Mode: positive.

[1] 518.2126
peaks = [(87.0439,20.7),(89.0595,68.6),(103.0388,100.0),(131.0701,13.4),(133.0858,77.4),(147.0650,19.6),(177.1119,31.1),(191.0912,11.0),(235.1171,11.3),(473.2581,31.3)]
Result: Small ions: 147.0650 C6H11O4+, 133.0858 C6H13O3+, 131.0701 C6H11O3+, 103.0388 C4H7O3+, 89.0595 C4H9O2+, 87.0439 C4H7O2+. Possible markers: 133.0858 (polyethylene glycol unit), 89.0595 (polyethylene glycol unit). Candidate ion formulas, none certain: C25H32N3O9+ (score 0.29, explains 91%). RT 9.6 min.

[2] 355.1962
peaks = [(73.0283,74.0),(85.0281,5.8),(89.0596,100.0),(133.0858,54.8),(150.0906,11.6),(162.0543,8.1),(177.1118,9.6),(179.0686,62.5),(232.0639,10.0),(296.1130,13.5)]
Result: Best ion formula, uncertain: C15H31O9+. This ion alone may not settle the call. Confidence 0.82. RT 9.7 min.
Assigned peaks: m/z 177.1118 C8H17O4+ | m/z 133.0858 C6H13O3+ | m/z 89.0596 C4H9O2+ | m/z 85.0281 C4H5O2+ | m/z 73.0283 C3H5O2+

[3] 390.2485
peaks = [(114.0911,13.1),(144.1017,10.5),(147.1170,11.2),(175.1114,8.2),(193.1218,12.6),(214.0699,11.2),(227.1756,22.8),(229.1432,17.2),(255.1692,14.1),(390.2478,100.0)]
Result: Small ions: 147.1170 C11H15+, 144.1017 C7H14NO2+, 114.0911 C6H12NO+. RT 9.7 min.

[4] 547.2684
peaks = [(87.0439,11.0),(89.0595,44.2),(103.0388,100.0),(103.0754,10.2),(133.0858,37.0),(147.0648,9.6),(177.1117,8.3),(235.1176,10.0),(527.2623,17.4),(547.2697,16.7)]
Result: Neutral losses: HF to 527.2623. Small ions: 133.0858 C6H13O3+, 103.0754 C5H11O2+, 103.0388 C4H7O3+, 89.0595 C4H9O2+, 87.0439 C4H7O2+. Possible markers: 133.0858 (polyethylene glycol unit), 89.0595 (polyethylene glycol unit). RT 9.7 min.

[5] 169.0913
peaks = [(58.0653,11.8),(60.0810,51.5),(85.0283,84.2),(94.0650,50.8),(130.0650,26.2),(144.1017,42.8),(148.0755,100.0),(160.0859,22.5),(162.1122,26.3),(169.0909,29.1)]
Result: Small ions: 94.0650 C6H8N+. RT 9.7 min.

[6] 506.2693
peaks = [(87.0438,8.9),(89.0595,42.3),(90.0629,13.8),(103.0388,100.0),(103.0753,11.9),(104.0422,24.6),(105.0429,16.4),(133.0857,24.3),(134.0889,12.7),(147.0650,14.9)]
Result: Candidate ion formulas, none certain: C22H40N3O10+ (score 0.56, explains 67%). Assuming C22H40N3O10+: assigned ions: 147.0650 C6H11O4+, 133.0857 C6H13O3+, 103.0753 C5H11O2+, 103.0388 C4H7O3+, 89.0595 C4H9O2+, 87.0438 C4H7O2+. RT 9.7 min.

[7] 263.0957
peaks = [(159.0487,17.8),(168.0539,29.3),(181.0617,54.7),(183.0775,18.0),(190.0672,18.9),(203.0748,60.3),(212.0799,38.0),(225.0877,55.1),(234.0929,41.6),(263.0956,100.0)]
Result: Neutral losses: C2H4O2 to 203.0748. RT 9.7 min.

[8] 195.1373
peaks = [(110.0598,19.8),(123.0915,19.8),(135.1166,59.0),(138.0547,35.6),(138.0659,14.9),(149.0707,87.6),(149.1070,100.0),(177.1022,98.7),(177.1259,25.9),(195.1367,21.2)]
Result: Best ion formula, uncertain: C12H19O2+. RT 9.7 min.

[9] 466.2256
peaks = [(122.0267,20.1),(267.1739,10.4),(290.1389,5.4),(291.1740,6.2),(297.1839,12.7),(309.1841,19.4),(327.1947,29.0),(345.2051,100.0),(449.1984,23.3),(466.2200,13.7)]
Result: Ion C24H36NO6S+, likely [M+H]+ of C24H35NO6S; structure open. Confidence 0.90. RT 9.8 min.
Assigned peaks: m/z 466.2200 C24H36NO6S+ (precursor) | m/z 449.1984 C24H33O6S+ (loss of NH3) | m/z 345.2051 C21H29O4+ | m/z 327.1947 C21H27O3+ | m/z 309.1841 C21H25O2+ | m/z 297.1839 C20H25O2+ | m/z 291.1740 C21H23O+ | m/z 290.1389 C16H20NO4+ | m/z 267.1739 C19H23O+ | m/z 122.0267 C3H8NO2S+

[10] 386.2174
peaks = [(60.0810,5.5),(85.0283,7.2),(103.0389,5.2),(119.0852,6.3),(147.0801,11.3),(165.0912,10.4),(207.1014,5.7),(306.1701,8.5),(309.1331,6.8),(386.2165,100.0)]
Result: Ion C19H32NO7+, likely [M+H]+ of C19H31NO7; structure open. Class: Fatty Acyls. Confidence 0.84. RT 9.8 min.
Assigned peaks: m/z 386.2165 C19H32NO7+ (precursor) | m/z 309.1331 C16H21O6+ (loss of C3H11NO) | m/z 306.1701 C17H24NO4+ (loss of C2H8O3) | m/z 207.1014 C12H15O3+ | m/z 165.0912 C10H13O2+ | m/z 147.0801 C10H11O+ | m/z 119.0852 C9H11+ | m/z 103.0389 C4H7O3+ | m/z 85.0283 C4H5O2+ | m/z 60.0810 C3H10N+

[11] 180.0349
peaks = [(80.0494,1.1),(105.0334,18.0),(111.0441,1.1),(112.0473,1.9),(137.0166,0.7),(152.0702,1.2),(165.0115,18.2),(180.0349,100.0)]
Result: No annotation. RT 9.8 min.

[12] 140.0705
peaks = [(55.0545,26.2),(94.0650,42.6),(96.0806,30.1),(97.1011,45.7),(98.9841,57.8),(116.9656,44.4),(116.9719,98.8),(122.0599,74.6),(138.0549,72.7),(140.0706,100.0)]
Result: Ion formula C7H10NO2+; adduct and structure open. RT 9.9 min.

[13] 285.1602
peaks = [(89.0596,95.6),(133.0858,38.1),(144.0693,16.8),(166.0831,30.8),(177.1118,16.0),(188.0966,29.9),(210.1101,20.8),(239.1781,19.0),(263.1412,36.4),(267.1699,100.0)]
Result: Small ions: 89.0596 C4H9O2+. Possible markers: 89.0596 (polyethylene glycol unit). RT 9.9 min.

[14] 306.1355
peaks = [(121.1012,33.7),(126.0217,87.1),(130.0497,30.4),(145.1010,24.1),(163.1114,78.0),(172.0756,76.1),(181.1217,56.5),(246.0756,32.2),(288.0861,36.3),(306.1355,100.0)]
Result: Candidate ion formulas, none certain: C13H24NO5S+ (score 0.68, explains 81%). Top candidate: [M+H]+ of C13H23NO5S. Assuming C13H24NO5S+: fragments: 181.1217 C11H17O2+, 172.0756 C11H10NO+, 163.1114 C11H15O+, 145.1010 C11H13+, 130.0497 C5H8NO3+, 126.0217 C2H8NO3S+, 121.1012 C9H13+. RT 9.9 min.

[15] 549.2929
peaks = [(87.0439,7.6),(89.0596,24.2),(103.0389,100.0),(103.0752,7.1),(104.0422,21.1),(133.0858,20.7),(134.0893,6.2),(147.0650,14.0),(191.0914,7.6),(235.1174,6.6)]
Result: Small ions: 147.0650 C6H11O4+, 133.0858 C6H13O3+, 103.0752 C5H11O2+, 103.0389 C4H7O3+, 89.0596 C4H9O2+, 87.0439 C4H7O2+. Possible markers: 133.0858 (polyethylene glycol unit), 89.0596 (polyethylene glycol unit). Candidate ion formulas, none certain: C25H46N2O9P+ (score 0.40, explains 82%). RT 10.0 min.

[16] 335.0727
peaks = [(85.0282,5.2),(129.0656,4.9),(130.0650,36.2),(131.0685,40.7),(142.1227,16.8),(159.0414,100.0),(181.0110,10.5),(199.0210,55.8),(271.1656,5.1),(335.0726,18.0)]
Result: Best ion formula, uncertain: C14H16NaO8+. Confidence 0.73. RT 10.0 min.
Assigned peaks: m/z 335.0726 C14H16NaO8+ (precursor) | m/z 199.0210 C6H8NaO6+ | m/z 181.0110 C6H6NaO5+ | m/z 159.0414 C8H8NaO2+ | m/z 85.0282 C4H5O2+

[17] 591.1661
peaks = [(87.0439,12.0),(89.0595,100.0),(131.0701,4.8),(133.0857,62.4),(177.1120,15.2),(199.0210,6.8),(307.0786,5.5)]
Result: Best ion formula, uncertain: C26H32NaO14+. This ion alone may not settle the call. Confidence 0.50. RT 10.0 min.
Assigned peaks: m/z 307.0786 C13H16NaO7+ | m/z 199.0210 C6H8NaO6+ | m/z 177.1120 C8H17O4+ | m/z 133.0857 C6H13O3+ | m/z 131.0701 C6H11O3+ | m/z 89.0595 C4H9O2+ | m/z 87.0439 C4H7O2+

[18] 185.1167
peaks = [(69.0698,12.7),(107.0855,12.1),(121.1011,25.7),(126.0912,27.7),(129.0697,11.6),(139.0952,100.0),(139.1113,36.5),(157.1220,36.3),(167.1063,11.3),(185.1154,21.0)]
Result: Ion formula C10H17O3+; adduct and structure open. Confidence 0.99. RT 10.0 min.
Assigned peaks: m/z 185.1154 C10H17O3+ (precursor) | m/z 167.1063 C10H15O2+ (loss of H2O) | m/z 157.1220 C9H17O2+ (loss of CO) | m/z 139.1113 C9H15O+ (loss of CH2O2) | m/z 121.1011 C9H13+ (loss of CH2O2 + H2O) | m/z 107.0855 C8H11+ (loss of C2H6O3) | m/z 69.0698 C5H9+

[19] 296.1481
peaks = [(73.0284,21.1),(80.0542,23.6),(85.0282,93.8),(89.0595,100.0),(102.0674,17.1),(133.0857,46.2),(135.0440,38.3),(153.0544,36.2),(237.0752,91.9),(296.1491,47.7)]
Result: Neutral losses: C3H9N to 237.0752. Candidate ion formulas, none certain: C15H22NO5+ (score 0.71, explains 83%). Assuming C15H22NO5+: fragments: 237.0752 C12H13O5+, 153.0544 C8H9O3+, 135.0440 C8H7O2+, 133.0857 C6H13O3+, 89.0595 C4H9O2+, 85.0282 C4H5O2+, 73.0284 C3H5O2+. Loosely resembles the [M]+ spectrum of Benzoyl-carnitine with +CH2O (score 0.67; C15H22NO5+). RT 10.1 min.

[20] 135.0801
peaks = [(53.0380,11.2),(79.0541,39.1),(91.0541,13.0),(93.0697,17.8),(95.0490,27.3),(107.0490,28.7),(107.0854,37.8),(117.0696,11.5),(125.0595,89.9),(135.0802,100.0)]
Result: Ion formula C9H11O+; adduct and structure open. Confidence 1.00. RT 10.1 min.
Assigned peaks: m/z 135.0802 C9H11O+ (precursor) | m/z 117.0696 C9H9+ (loss of H2O) | m/z 107.0854 C8H11+ (loss of CO) | m/z 107.0490 C7H7O+ (loss of C2H4) | m/z 95.0490 C6H7O+ (loss of C3H4) | m/z 93.0697 C7H9+ (loss of C2H2O) | m/z 91.0541 C7H7+ (loss of C2H4O) | m/z 79.0541 C6H7+ (loss of C3H4O) | m/z 53.0380 C4H5+ (loss of C5H6O)

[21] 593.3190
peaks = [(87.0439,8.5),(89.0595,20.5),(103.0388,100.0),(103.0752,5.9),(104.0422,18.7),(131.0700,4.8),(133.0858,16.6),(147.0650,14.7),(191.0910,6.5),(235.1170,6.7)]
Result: Small ions: 147.0650 C6H11O4+, 133.0858 C6H13O3+, 103.0752 C5H11O2+, 103.0388 C4H7O3+, 89.0595 C4H9O2+, 87.0439 C4H7O2+. Possible markers: 133.0858 (polyethylene glycol unit), 89.0595 (polyethylene glycol unit). RT 10.1 min.

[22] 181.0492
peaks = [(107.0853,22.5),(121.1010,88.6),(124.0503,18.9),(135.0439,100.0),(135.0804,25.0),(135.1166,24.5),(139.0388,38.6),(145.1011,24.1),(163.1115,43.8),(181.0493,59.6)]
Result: Ion C9H9O4+, likely [M+H]+ of C9H8O4; structure open. RT 10.1 min.

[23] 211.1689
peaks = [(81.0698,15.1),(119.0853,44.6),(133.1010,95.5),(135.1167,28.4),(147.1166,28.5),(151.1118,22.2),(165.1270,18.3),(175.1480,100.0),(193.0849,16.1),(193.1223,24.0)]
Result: Neutral losses: 2 H2O to 175.1480, C2H6O to 165.1270. Small ions: 165.1270 C11H17O+, 151.1118 C10H15O+, 135.1167 C10H15+, 81.0698 C6H9+. RT 10.1 min.

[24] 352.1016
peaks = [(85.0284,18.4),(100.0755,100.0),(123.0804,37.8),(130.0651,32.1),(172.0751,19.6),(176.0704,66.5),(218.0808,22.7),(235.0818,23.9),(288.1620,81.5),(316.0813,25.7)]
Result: Best ion formula, uncertain: C16H18NO8+. Confidence 0.82. RT 10.1 min.
Assigned peaks: m/z 316.0813 C16H14NO6+ (loss of 2 H2O) | m/z 218.0808 C12H12NO3+ | m/z 176.0704 C10H10NO2+ | m/z 172.0751 C11H10NO+ | m/z 130.0651 C9H8N+ | m/z 123.0804 C8H11O+ | m/z 100.0755 C5H10NO+ | m/z 85.0284 C4H5O2+

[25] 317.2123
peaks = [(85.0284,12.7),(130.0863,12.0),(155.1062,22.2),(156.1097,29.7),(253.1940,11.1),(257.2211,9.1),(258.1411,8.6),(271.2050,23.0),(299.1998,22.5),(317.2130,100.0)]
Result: Small ions: 155.1062 C9H15O2+, 85.0284 C4H5O2+. RT 10.1 min.

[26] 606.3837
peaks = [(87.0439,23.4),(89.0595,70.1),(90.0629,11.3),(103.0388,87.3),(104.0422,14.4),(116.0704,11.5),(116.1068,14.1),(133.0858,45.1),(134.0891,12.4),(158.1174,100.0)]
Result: Candidate ion formulas, none certain: C30H56NO11+ (score 0.52, explains 82%). Assuming C30H56NO11+: main product ions: 158.1174 C8H16NO2+, 133.0858 C6H13O3+, 103.0388 C4H7O3+, 89.0595 C4H9O2+, 87.0439 C4H7O2+. RT 10.1 min.

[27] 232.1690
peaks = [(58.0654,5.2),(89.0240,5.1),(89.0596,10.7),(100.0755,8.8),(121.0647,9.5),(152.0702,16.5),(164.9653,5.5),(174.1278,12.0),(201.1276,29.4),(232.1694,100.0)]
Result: Best ion formula, uncertain: C15H22NO+. Confidence 0.90. RT 10.2 min.
Assigned peaks: m/z 232.1694 C15H22NO+ (precursor) | m/z 201.1276 C14H17O+ (loss of CH5N) | m/z 174.1278 C12H16N+ (loss of C3H6O) | m/z 121.0647 C8H9O+ | m/z 100.0755 C5H10NO+ | m/z 58.0654 C3H8N+
Chance of each structure for C15H21NO [M+H]+: 2-(6,7-dimethyl-6-azabicyclo[3.2.1]octan-1-yl)phenol, CC1N(C)C2CCCC1(c1ccccc1O)C2: 7% | CNC1C2CCC1(C)c1cc(OC)ccc1C2: 6% | CNCC1=C(c2cccc(OC)c2)CCCC1 (in silico): 4% | none of these: 83%

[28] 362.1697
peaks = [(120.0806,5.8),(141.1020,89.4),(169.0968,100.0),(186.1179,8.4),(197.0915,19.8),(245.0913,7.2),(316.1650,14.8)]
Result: Ion C18H24N3O5+, likely [M+H]+ of C18H23N3O5; structure open. Class: Carboxylic acids and derivatives. Confidence 0.75. RT 10.2 min.
Assigned peaks: m/z 316.1650 C17H22N3O3+ (loss of CH2O2) | m/z 245.0913 C13H13N2O3+ | m/z 197.0915 C9H13N2O3+ | m/z 169.0968 C8H13N2O2+ | m/z 141.1020 C7H13N2O+ | m/z 120.0806 C8H10N+
Chance of each structure for C18H23N3O5 [M+H]+: CC(C)C1N=C(O)C(CC(=O)NC(Cc2ccccc2)C(=O)O)N=C1O (in silico): 14% | none of these: 86%

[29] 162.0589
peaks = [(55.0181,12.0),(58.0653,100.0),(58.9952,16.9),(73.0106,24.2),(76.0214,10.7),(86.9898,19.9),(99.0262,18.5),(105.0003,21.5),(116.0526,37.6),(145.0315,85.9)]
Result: Neutral losses: NH3 to 145.0315, CH2O2 to 116.0526. Small ions: 58.0653 C3H8N+, 55.0181 C3H3O+. RT 10.2 min.

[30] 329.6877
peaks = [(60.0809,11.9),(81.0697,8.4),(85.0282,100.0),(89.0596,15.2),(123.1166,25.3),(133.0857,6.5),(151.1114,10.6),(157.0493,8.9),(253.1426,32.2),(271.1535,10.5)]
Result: Small ions: 123.1166 C9H15+, 89.0596 C4H9O2+, 85.0282 C4H5O2+, 81.0697 C6H9+, 60.0809 C3H10N+. Possible markers: 89.0596 (polyethylene glycol unit), 85.0282 (the acylcarnitine marker). RT 10.2 min.

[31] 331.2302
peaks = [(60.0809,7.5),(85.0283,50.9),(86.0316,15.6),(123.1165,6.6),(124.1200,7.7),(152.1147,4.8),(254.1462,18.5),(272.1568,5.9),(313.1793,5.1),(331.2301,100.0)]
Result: Probably CAR 10:1;O, C17H31NO5, as [M+H]+. What was isolated is the M+1 isotope of that ion. Confidence 0.76. RT 10.2 min.

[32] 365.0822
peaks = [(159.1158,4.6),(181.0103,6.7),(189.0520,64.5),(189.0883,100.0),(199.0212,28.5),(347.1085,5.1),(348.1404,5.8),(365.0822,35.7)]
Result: Candidate ion formulas, none certain: C15H18NaO9+ (score 0.33, explains 70%). RT 10.3 min.

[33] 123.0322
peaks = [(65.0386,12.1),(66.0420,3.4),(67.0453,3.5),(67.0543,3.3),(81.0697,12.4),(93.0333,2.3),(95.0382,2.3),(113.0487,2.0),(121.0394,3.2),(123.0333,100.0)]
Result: Neutral losses: CO to 95.0382. Small ions: 93.0333 C6H5O+, 65.0386 C5H5+. RT 10.3 min.

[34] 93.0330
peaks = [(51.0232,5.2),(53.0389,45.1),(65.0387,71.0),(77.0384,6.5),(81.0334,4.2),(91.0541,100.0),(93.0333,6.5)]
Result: Ion formula C6H5O+; adduct and structure open. Possibly formed in the source. Confidence 0.91. RT 10.3 min.
Assigned peaks: m/z 93.0333 C6H5O+ (precursor) | m/z 65.0387 C5H5+ (loss of CO) | m/z 51.0232 C4H3+ (loss of C2H2O)

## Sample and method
Species: Homo sapiens
Material: urine
Treatment: nonsmokers
Method: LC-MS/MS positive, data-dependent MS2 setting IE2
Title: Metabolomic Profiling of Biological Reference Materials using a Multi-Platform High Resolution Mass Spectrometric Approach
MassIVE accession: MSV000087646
